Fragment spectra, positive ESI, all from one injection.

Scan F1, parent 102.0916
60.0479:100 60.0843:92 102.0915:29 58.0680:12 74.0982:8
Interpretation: Ion formula probably C5H12NO+. Retention time: 8.5 min.

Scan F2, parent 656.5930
369.3508:100[C27H45+] 656.5908:38[C43H78NO3+ (precursor)] 439.3752:11 639.5698:9[C43H75O3+] 591.3744:6 309.0466:4 271.2307:4
Interpretation: C43H78NO3+; most likely C43H74O3 as [M+NH4]+. No structure assigned. Likely class: Steroids and steroid derivatives. Retention time: 9.4 min.

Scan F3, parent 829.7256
829.7224:100[C53H97O6+ (precursor)] 573.4858:15[C37H65O4+] 811.7201:11[C53H95O5+] 551.4947:7 601.5151:6 547.4586:4 549.4776:3 261.2197:2[C18H29O+] 313.2711:2 523.4740:2[C33H63O4+]
Interpretation: Ion formula probably C53H97O6+. Another ion of the same compound would help confirm this. Retention time: 10.2 min.

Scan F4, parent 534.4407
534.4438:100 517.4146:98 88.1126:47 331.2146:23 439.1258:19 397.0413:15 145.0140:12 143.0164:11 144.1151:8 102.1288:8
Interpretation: Mass differences fit NH3 to 517.4146. By mass alone: 145.0140 C5H5O5+, 88.1126 C5H14N+. Ranked ion formulas (unconfirmed): C35H56N3O+ 0.28. Retention time: 13.9 min.

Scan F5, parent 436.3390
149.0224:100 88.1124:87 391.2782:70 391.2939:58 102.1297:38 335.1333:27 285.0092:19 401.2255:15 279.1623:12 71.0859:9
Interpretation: The ion is C26H46NO4+. A better scan would help confirm this. Retention time: 11.1 min.

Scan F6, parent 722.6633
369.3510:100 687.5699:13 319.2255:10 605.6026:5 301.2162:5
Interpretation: Ranked ion formulas (unconfirmed): C45H88NO5+ 0.80. The first would be C45H84O5 as [M+NH4]+. Under C45H88NO5+: assigned ions: 605.6026 C44H77+, 369.3510 C27H45+, 319.2255 C20H31O3+, 301.2162 C20H29O2+. Retention time: 8.5 min.

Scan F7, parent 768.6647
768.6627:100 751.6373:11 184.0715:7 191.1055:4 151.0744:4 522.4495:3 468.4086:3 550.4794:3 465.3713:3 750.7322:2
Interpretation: Mass differences fit NH3 to 751.6373. Retention time: 9.5 min.

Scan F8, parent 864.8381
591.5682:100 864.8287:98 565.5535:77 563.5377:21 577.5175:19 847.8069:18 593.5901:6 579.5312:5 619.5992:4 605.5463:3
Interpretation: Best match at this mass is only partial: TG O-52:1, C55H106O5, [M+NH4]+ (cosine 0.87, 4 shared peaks). Retention time: 11.2 min.

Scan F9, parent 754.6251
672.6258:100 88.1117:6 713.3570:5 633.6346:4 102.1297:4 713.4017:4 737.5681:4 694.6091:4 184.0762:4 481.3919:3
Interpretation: By mass alone: 88.1117 C5H14N+. Ranked ion formulas (unconfirmed): C48H85NO3P+ 0.09. Retention time: 8.9 min.

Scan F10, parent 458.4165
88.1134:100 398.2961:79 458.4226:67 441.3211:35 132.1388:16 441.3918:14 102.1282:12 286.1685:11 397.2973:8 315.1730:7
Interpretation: Mass differences fit NH3 to 441.3918. By mass alone: 132.1388 C7H18NO+, 102.1282 C6H16N+. Retention time: 15.5 min.

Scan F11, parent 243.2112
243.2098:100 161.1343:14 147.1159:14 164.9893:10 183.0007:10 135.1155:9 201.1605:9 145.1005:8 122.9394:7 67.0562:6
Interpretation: Ion formula probably C18H27+. The call may need more than this one scan. Retention time: 10.9 min.

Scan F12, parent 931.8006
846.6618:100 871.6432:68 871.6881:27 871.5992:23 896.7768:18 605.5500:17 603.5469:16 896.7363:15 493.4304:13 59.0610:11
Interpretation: Ion formula probably C57H107N2O7+. Another ion of the same compound would help confirm this. Retention time: 9.6 min.

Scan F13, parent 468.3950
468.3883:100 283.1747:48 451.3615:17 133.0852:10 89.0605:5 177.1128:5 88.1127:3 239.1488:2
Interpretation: By mass alone: 89.0605 C4H9O2+, 88.1127 C5H14N+. Retention time: 12.1 min.

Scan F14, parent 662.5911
369.3525:100[C27H45+] 367.3373:11[C27H43+] 365.3228:10 161.1346:4 645.5494:4
Interpretation: Likely the lipid CE 18:4 (C45H72O2, [M+NH4]+). Retention time: 10.3 min.

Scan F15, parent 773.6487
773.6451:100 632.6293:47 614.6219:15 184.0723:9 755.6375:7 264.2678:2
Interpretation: Mass differences fit H2O to 755.6375, C2H8NO4P to 632.6293. Retention time: 8.3 min.

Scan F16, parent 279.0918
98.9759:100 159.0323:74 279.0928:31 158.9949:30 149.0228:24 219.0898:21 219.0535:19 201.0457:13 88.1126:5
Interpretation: Likely metal adduct ion. Retention time: 16.1 min.

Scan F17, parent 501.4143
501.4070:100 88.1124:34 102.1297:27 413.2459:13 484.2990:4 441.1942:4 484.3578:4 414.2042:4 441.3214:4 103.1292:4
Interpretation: By mass alone: 88.1124 C5H14N+. Retention time: 11.0 min.

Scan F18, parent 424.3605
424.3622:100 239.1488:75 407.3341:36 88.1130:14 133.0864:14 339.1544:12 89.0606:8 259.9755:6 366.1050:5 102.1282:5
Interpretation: Mass differences fit NH3 to 407.3341. By mass alone: 133.0864 C6H13O3+, 102.1282 C6H16N+, 89.0606 C4H9O2+, 88.1130 C5H14N+. Commonly read as 133.0864 (polyethylene glycol unit), though other structures fit. Retention time: 16.7 min.

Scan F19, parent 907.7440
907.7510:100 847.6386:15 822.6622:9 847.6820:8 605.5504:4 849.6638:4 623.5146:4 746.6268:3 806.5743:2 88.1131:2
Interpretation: By mass alone: 88.1131 C5H14N+. Retention time: 9.8 min.

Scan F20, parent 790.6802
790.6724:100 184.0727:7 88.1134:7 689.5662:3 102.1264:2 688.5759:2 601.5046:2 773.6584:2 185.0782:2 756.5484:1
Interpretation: Mass differences fit NH3 to 773.6584. Retention time: 9.3 min.

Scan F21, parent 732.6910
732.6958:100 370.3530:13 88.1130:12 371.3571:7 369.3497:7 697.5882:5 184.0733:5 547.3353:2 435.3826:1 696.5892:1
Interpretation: By mass alone: 88.1130 C5H14N+. Retention time: 9.2 min.

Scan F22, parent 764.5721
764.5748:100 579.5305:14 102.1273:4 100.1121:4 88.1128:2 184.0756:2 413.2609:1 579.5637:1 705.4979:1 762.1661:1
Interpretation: By mass alone: 102.1273 C6H16N+, 100.1121 C6H14N+, 88.1128 C5H14N+. Retention time: 8.8 min.

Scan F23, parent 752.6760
752.6654:100 88.1130:33 102.1282:11 549.4900:11[C35H65O4+] 635.6428:3 653.6542:3 633.6388:3 264.2678:2[C18H34N+] 651.6428:2 711.3869:2
Interpretation: Ion formula probably C46H90NO6+. Retention time: 8.8 min.

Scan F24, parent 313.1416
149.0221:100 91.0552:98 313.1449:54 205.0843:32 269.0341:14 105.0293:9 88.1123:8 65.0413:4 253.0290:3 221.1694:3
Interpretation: By mass alone: 91.0552 C7H7+, 88.1123 C5H14N+. Commonly read as 91.0552 (benzyl or tropylium), though other structures fit. Retention time: 11.4 min.

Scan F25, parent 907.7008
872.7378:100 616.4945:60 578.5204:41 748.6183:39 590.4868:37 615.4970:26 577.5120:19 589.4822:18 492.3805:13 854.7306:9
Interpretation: The ion is C55H96NaO8+. Another ion of the same compound would help confirm this. Retention time: 8.7 min.

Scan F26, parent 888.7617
853.7252:100[C55H97O6+] 888.7617:36[C55H102NO7+ (precursor)] 597.4868:16 575.5010:11[C37H67O4+] 573.4860:7[C37H65O4+] 835.7165:5[C55H95O5+]
Interpretation: C55H102NO7+; most likely C55H98O7 as [M+NH4]+. No structure assigned. Retention time: 9.0 min.

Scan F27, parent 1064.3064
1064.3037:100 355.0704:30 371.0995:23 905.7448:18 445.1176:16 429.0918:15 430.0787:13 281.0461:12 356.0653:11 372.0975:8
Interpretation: Likely siloxane background ion. Retention time: 10.5 min.

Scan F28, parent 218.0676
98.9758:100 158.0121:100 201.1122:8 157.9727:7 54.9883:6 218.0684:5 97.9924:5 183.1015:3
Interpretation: Reads as calcium adduct ion (CaC5H17NO4Na+). Retention time: 15.6 min.

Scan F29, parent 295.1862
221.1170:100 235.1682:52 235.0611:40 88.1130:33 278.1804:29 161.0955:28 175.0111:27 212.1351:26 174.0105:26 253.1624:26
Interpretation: By mass alone: 88.1130 C5H14N+. Retention time: 15.6 min.

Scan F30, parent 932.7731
932.7695:100[C60H102NO6+ (precursor)] 850.6934:63[C54H92NO6+] 587.5016:7[C38H67O4+] 914.8310:4 915.7414:4[C60H99O6+] 611.5027:4[C40H67O4+] 849.6938:3[C55H93O6+] 599.5029:3[C39H67O4+] 635.4927:2 585.4785:2
Interpretation: Ion formula probably C60H102NO6+. A better scan would help confirm this. Retention time: 9.9 min.

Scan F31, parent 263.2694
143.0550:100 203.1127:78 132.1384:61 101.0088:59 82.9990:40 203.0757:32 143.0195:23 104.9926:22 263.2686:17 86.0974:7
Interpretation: Possibly a dimer of the ion at 132.1384. By mass alone: 132.1384 C7H18NO+. Retention time: 17.8 min.

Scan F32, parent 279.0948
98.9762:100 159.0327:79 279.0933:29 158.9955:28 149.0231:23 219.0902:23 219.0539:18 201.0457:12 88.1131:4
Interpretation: Likely metal adduct ion. Retention time: 17.3 min.

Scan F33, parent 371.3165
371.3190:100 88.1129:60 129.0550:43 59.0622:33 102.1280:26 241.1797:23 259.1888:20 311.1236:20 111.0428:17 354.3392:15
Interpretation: By mass alone: 129.0550 C6H9O3+, 102.1280 C6H16N+, 88.1129 C5H14N+. Retention time: 14.2 min.

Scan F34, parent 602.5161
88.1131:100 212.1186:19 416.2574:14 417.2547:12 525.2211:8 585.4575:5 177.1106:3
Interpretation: By mass alone: 88.1131 C5H14N+. Ranked ion formulas (unconfirmed): C38H68NO4+ 0.10. Retention time: 16.6 min.

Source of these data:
Organism: Rattus norvegicus
Method: RP LC-QTOF
Material: plasma
Dataset: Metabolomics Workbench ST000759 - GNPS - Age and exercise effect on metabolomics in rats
